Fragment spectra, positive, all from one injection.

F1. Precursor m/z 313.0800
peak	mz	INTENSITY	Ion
1	58.0654	2
2	91.0541	4
3	95.0855	4
4	99.0440	2
5	115.0753	7
6	120.0443	5	C7H6NO+
7	148.0392	7	C8H6NO2+
8	151.0389	27	C8H7O3+
9	169.0493	2
10	193.0762	3
11	221.0709	12	C14H9N2O+ (C2H4O4 lost)
12	223.0868	2
13	236.0578	6
14	249.0657	42	C15H9N2O2+ (CH2O2 + H2O lost)
15	250.0690	4
16	251.0811	2
17	267.0764	9	C15H11N2O3+ (CH2O2 lost)
18	277.0605	100	C16H9N2O3+ (2 H2O lost)
19	278.0638	9
20	295.0711	32	C16H11N2O4+ (H2O lost)
21	296.0742	3
Tentative composition C16H13N2O5+. Estimated probability 0.79. Elutes at 3.9 min.

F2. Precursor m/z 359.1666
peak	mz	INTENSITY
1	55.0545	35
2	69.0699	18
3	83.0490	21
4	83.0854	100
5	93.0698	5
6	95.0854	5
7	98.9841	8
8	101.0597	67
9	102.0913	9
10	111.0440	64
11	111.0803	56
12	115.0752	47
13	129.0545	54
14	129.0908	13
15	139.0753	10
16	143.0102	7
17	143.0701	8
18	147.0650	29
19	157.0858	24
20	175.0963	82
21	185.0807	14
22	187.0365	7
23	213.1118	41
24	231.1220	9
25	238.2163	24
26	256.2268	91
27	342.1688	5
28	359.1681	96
By mass alone: 157.0858 C8H13O3+, 147.0650 C6H11O4+, 143.0701 C7H11O3+, 129.0908 C7H13O2+, 129.0545 C6H9O3+, 115.0752 C6H11O2+, 111.0803 C7H11O+, 111.0440 C6H7O2+, 102.0913 C5H12NO+, 101.0597 C5H9O2+, 95.0854 C7H11+, 93.0698 C7H9+, 83.0854 C6H11+, 83.0490 C5H7O+, 69.0699 C5H9+, 55.0545 C4H7+. Elutes at 3.8 min.

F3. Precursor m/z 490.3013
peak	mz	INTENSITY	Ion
1	55.0545	2
2	59.0494	2
3	83.0854	7	C6H11+
4	86.0964	2
5	87.0440	5	C4H7O2+
6	89.0596	10	C4H9O2+
7	97.1011	4	C7H13+
8	107.0854	2
9	111.0804	4
10	125.0960	5	C8H13O+
11	133.0858	5
12	187.0963	4	C9H15O4+
13	201.1120	98	C10H17O4+
14	202.1155	5
15	215.1277	100	C11H19O4+
16	216.1312	6
17	229.1426	2
18	303.1416	2
19	490.3016	59	precursor
Tentative composition C24H44NO9+. The call may need more than this one scan. Estimated probability 0.63. Elutes at 3.9 min.

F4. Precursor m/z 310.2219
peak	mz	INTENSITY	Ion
1	59.0494	15	C3H7O+
2	71.0492	2
3	81.0699	3
4	85.0283	2
5	93.0698	3
6	95.0855	3
7	99.0440	5	C5H7O2+
8	101.0597	100	C5H9O2+
9	102.0630	3
10	107.0855	4
11	108.0443	3
12	109.0648	3
13	109.1012	2
14	111.0803	2
15	117.0908	4	C6H13O2+
16	121.1011	3
17	123.0803	4
18	125.0960	4	C8H13O+
19	127.0751	3
20	127.1117	2
21	133.1012	2
22	135.0803	2
23	147.1168	2
24	149.0962	2
25	156.0112	7
26	156.0767	7
27	291.1955	2
28	293.1953	3
Tentative composition C14H32NO6+. This ion alone may not settle the call. Estimated probability 0.80. Elutes at 4.0 min.

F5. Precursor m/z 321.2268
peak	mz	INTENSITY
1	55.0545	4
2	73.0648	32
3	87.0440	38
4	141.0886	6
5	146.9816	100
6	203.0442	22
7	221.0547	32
The ion is C16H33O6+. This scan alone may not settle the call. Elutes at 4.0 min.

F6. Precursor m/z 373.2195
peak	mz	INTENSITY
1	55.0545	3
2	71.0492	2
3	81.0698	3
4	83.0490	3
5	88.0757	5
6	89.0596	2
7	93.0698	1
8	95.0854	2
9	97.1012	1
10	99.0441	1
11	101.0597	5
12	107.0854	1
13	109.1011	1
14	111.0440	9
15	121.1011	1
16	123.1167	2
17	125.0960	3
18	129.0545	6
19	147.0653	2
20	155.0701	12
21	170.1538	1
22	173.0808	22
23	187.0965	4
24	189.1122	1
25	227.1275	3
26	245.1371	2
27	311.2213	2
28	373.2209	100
By mass alone: 173.0808 C8H13O4+, 170.1538 C10H20NO+, 155.0701 C8H11O3+, 147.0653 C6H11O4+, 129.0545 C6H9O3+, 125.0960 C8H13O+, 123.1167 C9H15+, 121.1011 C9H13+, 111.0440 C6H7O2+, 109.1011 C8H13+, 107.0854 C8H11+, 101.0597 C5H9O2+, 99.0441 C5H7O2+, 97.1012 C7H13+, 95.0854 C7H11+, 93.0698 C7H9+, 89.0596 C4H9O2+, 88.0757 C4H10NO+, 83.0490 C5H7O+, 81.0698 C6H9+, 71.0492 C4H7O+, 55.0545 C4H7+. Elutes at 4.2 min.

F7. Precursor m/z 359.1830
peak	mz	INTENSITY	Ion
1	55.0545	72	C4H7+
2	57.0701	39	C4H9+
3	69.0699	18	C5H9+
4	71.0492	21	C4H7O+
5	73.0648	17	C4H9O+
6	81.0698	15	C6H9+
7	83.0854	54	C6H11+
8	98.9841	68	H4O4P+
9	101.0597	26	C5H9O2+
10	101.0961	26	C6H13O+
11	111.0440	26	C6H7O2+
12	111.0804	23	C7H11O+
13	124.9997	29	C2H6O4P+
14	129.0545	19	C6H9O3+
15	143.0103	77	C2H8O5P+
16	143.0701	16	C7H11O3+
17	169.0259	13	C4H10O5P+
18	175.0965	28	C8H15O4+
19	187.0365	68	C4H12O6P+
20	213.1118	14	C11H17O4+
21	238.2162	12
22	241.0834	27	C8H18O6P+
23	243.0990	43	C8H20O6P+
24	255.2145	13
25	256.2269	100
26	287.1234	26
27	341.1732	17	C14H30O7P+ (H2O lost)
28	342.1703	20
C14H32O8P+; most likely C14H31O8P as [M+H]+. No structure assigned. Estimated probability 0.78. Elutes at 3.8 min.

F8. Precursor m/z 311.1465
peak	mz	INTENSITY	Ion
1	81.0699	2	C6H9+
2	83.0490	1	C5H7O+
3	83.0854	1	C6H11+
4	85.0647	1	C5H9O+
5	93.0697	1	C7H9+
6	95.0854	1	C7H11+
7	99.0440	1	C5H7O2+
8	100.0756	4
9	107.0854	1	C8H11+
10	109.0283	4	C6H5O2+
11	109.0646	1	C7H9O+
12	109.1011	1	C8H13+
13	111.0802	1	C7H11O+
14	119.0853	1	C9H11+
15	121.1010	1	C9H13+
16	123.0804	1	C8H11O+
17	125.0960	2	C8H13O+
18	128.1068	5
19	133.1010	1
20	135.1166	1	C10H15+
21	147.1167	1	C11H15+
22	151.0751	4	C9H11O2+
23	241.1092	5
24	275.1638	1
25	275.1995	2
26	293.1736	1
27	293.2098	2
28	311.1461	100	precursor
The ion is C14H24NaO6+. This ion alone may not settle the call. Estimated probability 0.97. Elutes at 4.4 min.

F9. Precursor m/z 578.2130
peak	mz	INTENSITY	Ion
1	87.0440	5	C4H7O2+
2	89.0596	13	C4H9O2+
3	123.0439	9	C7H7O2+
4	133.0858	6
5	138.0548	5	C7H8NO2+
6	150.0548	41	C8H8NO2+
7	151.0388	18	C8H7O3+
8	151.0627	13	C8H9NO2+•
9	152.0704	12	C8H10NO2+
10	192.0653	100	C10H10NO3+
11	193.0730	37	C10H11NO3+•
12	194.0809	21	C10H12NO3+
13	196.0968	4
14	206.0809	67	C11H12NO3+
15	207.0842	4
16	267.0646	9	C16H11O4+
17	269.0805	10	C16H13O4+
18	284.0914	5	C16H14NO4+
19	312.0861	21	C17H14NO5+
20	325.0937	9
21	326.1016	13	C18H16NO5+
22	328.1174	18	C18H18NO5+
23	343.1282	10	C18H19N2O5+
24	384.1307	4
25	385.1388	20	C20H21N2O6+
26	387.1544	7	C20H23N2O6+
27	401.1015	3
28	460.1391	4
[M+H]+ of C30H31N3O9; a weak lead is CC(=O)NCCc1ccc2c(c1)OC(c1ccc3c(c1)OC(NC(C)=O)C(c1ccc(O)c(O)c1)O3)C(NC(C)=O)O2 or something close to it. Class: Benzodioxanes. Estimated probability 0.51. Elutes at 3.8 min.
Possible structures for C30H31N3O9 [M+H]+ (probability): CC(=O)NCCc1ccc2c(c1)OC(NC(C)=O)C(c1ccc3c(c1)OC(NC(C)=O)C(c1ccc(O)c(O)c1)O3)O2 0.11 | CC(=O)NCCc1ccc2c(c1)OC(c1ccc3c(c1)OC(NC(C)=O)C(c1ccc(O)c(O)c1)O3)C(NC(C)=O)O2 0.11 | CC(=O)NCCc1ccc2c(c1)OC(c1ccc3c(c1)OC(c1ccc(O)c(O)c1)C(NC(C)=O)O3)C(NC(C)=O)O2 0.11 | CC(=O)NCCc1ccc2c(c1)OC(NC(C)=O)C(c1ccc3c(c1)OC(c1ccc(O)c(O)c1)C(NC(C)=O)O3)O2 0.10 | none of these 0.57

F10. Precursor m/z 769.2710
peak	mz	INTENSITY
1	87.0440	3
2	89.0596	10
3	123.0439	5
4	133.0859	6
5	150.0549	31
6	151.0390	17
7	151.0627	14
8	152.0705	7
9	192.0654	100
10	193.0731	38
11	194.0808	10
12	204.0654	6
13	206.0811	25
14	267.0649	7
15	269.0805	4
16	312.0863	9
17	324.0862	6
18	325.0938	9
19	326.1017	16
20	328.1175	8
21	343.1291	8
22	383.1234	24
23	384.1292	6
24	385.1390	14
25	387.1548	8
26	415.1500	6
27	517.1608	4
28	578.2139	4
By mass alone: 152.0705 C8H10NO2+, 89.0596 C4H9O2+. Elutes at 4.2 min.

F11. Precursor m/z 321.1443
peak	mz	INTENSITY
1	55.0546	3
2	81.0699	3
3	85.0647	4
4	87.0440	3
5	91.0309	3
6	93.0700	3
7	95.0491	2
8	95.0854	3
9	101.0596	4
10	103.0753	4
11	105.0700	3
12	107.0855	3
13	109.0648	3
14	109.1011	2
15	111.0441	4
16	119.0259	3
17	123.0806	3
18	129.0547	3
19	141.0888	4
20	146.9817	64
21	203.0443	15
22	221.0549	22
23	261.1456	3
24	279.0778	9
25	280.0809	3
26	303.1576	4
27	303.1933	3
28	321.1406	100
By mass alone: 111.0441 C6H7O2+, 105.0700 C8H9+, 103.0753 C5H11O2+, 101.0596 C5H9O2+, 85.0647 C5H9O+. Elutes at 4.2 min.

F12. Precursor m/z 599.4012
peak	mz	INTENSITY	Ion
1	70.0651	3
2	89.0595	4
3	100.1120	16	C6H14N+
4	111.0438	4	C6H7O2+
5	114.0912	11	C6H12NO+
6	128.0704	10	C6H10NO2+
7	140.0703	5	C7H10NO2+
8	182.1537	15	C11H20NO+
9	184.0729	4
10	209.1646	14	C12H21N2O+
11	210.1487	100	C12H20NO2+
12	211.1523	6
13	227.1754	7	C12H23N2O2+
14	228.1592	27	C12H22NO3+
15	245.1857	8	C12H25N2O3+
16	336.2278	11	C18H30N3O3+
17	337.2113	26	C18H29N2O4+
18	354.2375	3
19	355.2222	16	C18H31N2O5+
20	358.2691	3
21	436.3168	6	C24H42N3O4+
22	453.3450	4
23	454.3271	6	C24H44N3O5+
24	471.3529	3
25	563.3795	5	C30H51N4O6+ (2 H2O lost)
26	581.3903	23	C30H53N4O7+ (H2O lost)
27	582.3946	5
28	599.4020	62	precursor
[M+H]+ of C30H54N4O8; a weak lead is O=C(O)CCCCCNC(=O)CCCCCNC(=O)CCCCCNC(=O)CCCCCNC(=O)CCCCC(=O)O or something close to it. Estimated probability 0.52. Elutes at 3.6 min.
Possible structures for C30H54N4O8 [M+H]+ (probability): O=C(O)CCCCCNC(=O)CCCCCNC(=O)CCCCCNC(=O)CCCCCNC(=O)CCCCC(=O)O 0.13 | none of these 0.87

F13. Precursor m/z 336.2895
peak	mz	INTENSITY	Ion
1	58.0653	23	C3H8N+
2	59.0494	3	C3H7O+
3	69.0699	2	C5H9+
4	71.0491	3	C4H7O+
5	72.0808	3	C4H10N+
6	81.0698	3	C6H9+
7	83.0854	2	C6H11+
8	85.0647	2	C5H9O+
9	87.0440	4	C4H7O2+
10	91.0541	18	C7H7+
11	93.0697	2	C7H9+
12	95.0854	4	C7H11+
13	97.0647	2	C6H9O+
14	101.0596	2	C5H9O2+
15	107.0855	2	C8H11+
16	109.1011	3	C8H13+
17	111.0802	2	C7H11O+
18	115.0752	2	C6H11O2+
19	121.1010	2	C9H13+
20	123.0802	2	C8H11O+
21	125.0959	2	C8H13O+
22	145.0858	2
23	209.1168	2
24	228.2320	5	C14H30NO+
25	273.1860	2
26	291.1106	2
27	319.1896	5
28	336.2891	100	precursor
C21H38NO2+; most likely C21H38NO2 as [M]+. No structure assigned. Class: Benzene and substituted derivatives. Estimated probability 0.77. Elutes at 4.4 min.
Possible structures for C21H38NO2 [M]+ (probability): C[N+](C)(CCCCCCCCCCC(O)CO)Cc1ccccc1 (in silico) 0.12 | C[N+](C)(Cc1ccccc1)CC(O)CCCCCCCCCCO (in silico) 0.03 | none of these 0.85

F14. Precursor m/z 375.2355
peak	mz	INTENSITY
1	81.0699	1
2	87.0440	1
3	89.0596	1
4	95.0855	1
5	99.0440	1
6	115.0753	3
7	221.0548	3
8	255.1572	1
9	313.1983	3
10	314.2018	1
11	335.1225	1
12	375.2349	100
By mass alone: 115.0753 C6H11O2+, 99.0440 C5H7O2+, 95.0855 C7H11+, 89.0596 C4H9O2+, 87.0440 C4H7O2+, 81.0699 C6H9+. Commonly read as 89.0596 (polyethylene glycol unit), though other structures fit. Elutes at 3.8 min.

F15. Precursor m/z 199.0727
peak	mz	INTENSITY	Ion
1	55.0545	61	C4H7+
2	57.0701	100	C4H9+
3	58.0734	3
4	59.0494	7	C3H7O+
5	67.0543	2
6	69.0699	2
7	81.0698	6	C6H9+
8	83.0854	32	C6H11+
9	85.0647	4
10	95.0491	2
11	95.0854	5
12	98.9841	36	H4O4P+
13	101.0960	54	C6H13O+ (H3PO4 lost)
14	102.0993	2
15	106.9918	3
16	121.1010	2
17	125.0019	9
18	128.9506	3
19	140.0467	6
20	142.1225	8
21	143.0103	12	C2H8O5P+ (C4H8 lost)
22	146.9612	4
23	147.1167	3
24	158.0027	4
25	165.1272	2
26	176.0132	4
27	199.0730	9	precursor
Tentatively 2-butoxyethyl dihydrogen phosphate, CCCCOCCOP(=O)(O)O (C6H15O5P, [M+H]+). Estimated probability 0.52. Elutes at 4.0 min.
Possible structures for C6H15O5P [M+H]+ (probability): 2-butoxyethyl dihydrogen phosphate, CCCCOCCOP(=O)(O)O 0.52 | none of these 0.48

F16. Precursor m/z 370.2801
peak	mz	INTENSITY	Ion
1	57.0337	6	C3H5O+
2	59.0494	100	C3H7O+
3	70.0651	7
4	73.0284	5	C3H5O2+
5	81.0699	4
6	85.0647	3
7	87.0440	22	C4H7O2+
8	89.0596	29	C4H9O2+
9	93.0699	3
10	95.0855	4
11	97.0646	3
12	99.0441	3
13	101.0596	5	C5H9O2+
14	102.0551	4
15	103.0753	49	C5H11O2+
16	114.0914	3
17	115.0752	8	C6H11O2+
18	117.0909	26	C6H13O2+
19	123.0804	3
20	129.0545	3
21	133.0859	16
22	161.1172	17	C8H17O3+
23	167.0699	5	C9H11O3+
24	175.1328	7	C9H19O3+
25	177.1122	5	C8H17O4+
26	219.1588	4
27	229.1546	4
28	353.2521	15	C17H37O7+ (NH3 lost)
Tentative composition C17H40NO7+. Estimated probability 0.51. Elutes at 3.8 min.

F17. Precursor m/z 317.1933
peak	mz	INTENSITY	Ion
1	55.0540	3	C4H7+
2	67.0543	2	C5H7+
3	69.0699	2	C5H9+
4	81.0698	4	C6H9+
5	83.0491	4	C5H7O+
6	87.0440	8	C4H7O2+
7	95.0854	4	C7H11+
8	97.0647	2	C6H9O+
9	99.0440	2	C5H7O2+
10	101.0597	8	C5H9O2+
11	107.0490	6	C7H7O+
12	107.0854	2	C8H11+
13	111.0440	9	C6H7O2+
14	115.0388	6	C5H7O3+
15	125.0958	2	C8H13O+
16	129.0545	8	C6H9O3+
17	147.0645	5	C6H11O4+
18	185.1167	2
19	189.0755	2
20	203.0911	5
21	227.1272	2
22	227.1639	30	C13H23O3+ (CH7NaO3 lost)
23	228.1673	6
24	238.2164	2
25	256.2268	7
26	283.1541	2
27	299.0915	2
28	317.1933	100	precursor
Tentatively 2-[2-[2-[2-(2-butoxyethoxy)ethoxy]ethoxy]ethoxy]ethanol, CCCCOCCOCCOCCOCCOCCO (C14H30O6, [M+Na]+). This ion alone may not settle the call. Estimated probability 0.52. Elutes at 3.9 min.

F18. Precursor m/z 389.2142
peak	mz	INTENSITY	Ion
1	81.0698	1	C6H9+
2	89.0596	1	C4H9O2+
3	95.0853	1	C7H11+
4	99.0440	1	C5H7O2+
5	111.0440	1	C6H7O2+
6	148.0506	1
7	155.0701	1	C8H11O3+
8	176.0817	7
9	177.0850	1
10	205.1077	1	C9H17O5+
11	273.1671	1	C12H26NaO5+
12	317.1951	1	C16H29O6+ (CH5NaO2 lost)
13	331.2088	11	C15H32NaO6+ (C2H2O2 lost)
14	332.2121	1
15	353.2478	1
16	389.2144	100	precursor
C17H34NaO8+; most likely C17H34O8 as [M+Na]+. No structure assigned. This scan alone may not settle the call. Estimated probability 0.90. Elutes at 3.9 min.
Possible structures for C17H34O8 [M+Na]+ (probability): CC(O)COC(C)COC(C)COC(C)COC(C)COCC(=O)O (in silico) 0.08 | CC(CO)OCC(C)OCC(C)OCC(C)OCC(C)OCC(=O)O (in silico) 0.07 | none of these 0.85

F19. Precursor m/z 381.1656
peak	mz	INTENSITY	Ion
1	59.0494	7	C3H7O+
2	75.0260	5
3	81.0698	4	C6H9+
4	87.0441	7	C4H7O2+
5	89.0597	34	C4H9O2+
6	93.0366	14
7	95.0159	9
8	99.0441	6	C5H7O2+
9	107.0854	6	C8H11+
10	109.0648	4	C7H9O+
11	115.0752	5	C6H11O2+
12	119.0523	15
13	133.0859	11
14	146.9818	13	C2H5NaO4P+
15	147.0470	8
16	157.0835	23	C6H14NaO3+
17	163.0782	8
18	164.9924	5	C2H7NaO5P+
19	167.1064	6	C10H15O2+
20	173.0807	6	C8H13O4+
21	219.0390	5	C6H13NaO5P+
22	237.0495	5	C6H15NaO6P+
23	247.0704	6	C8H17NaO5P+
24	263.0651	7	C8H17NaO6P+
25	265.0811	5	C8H19NaO6P+
26	281.0757	19	C8H19NaO7P+
27	363.1797	5
28	381.1647	100	precursor
C14H31NaO8P+; most likely C14H31O8P as [M+Na]+. No structure assigned. This scan alone may not settle the call. Estimated probability 0.88. Elutes at 3.8 min.

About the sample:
Source given for the study: built environment
Instrument: Q Exactive
Study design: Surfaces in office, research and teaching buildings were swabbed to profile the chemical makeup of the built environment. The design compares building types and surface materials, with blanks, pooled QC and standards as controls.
Extract: 50% ethanol
Setting: research building
Method: C18 positive ESI Q Exactive Plus
Surface location: elevatorFloor
Material: linoleum surface swab
Dataset: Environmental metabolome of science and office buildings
Tags: built environment
Accession: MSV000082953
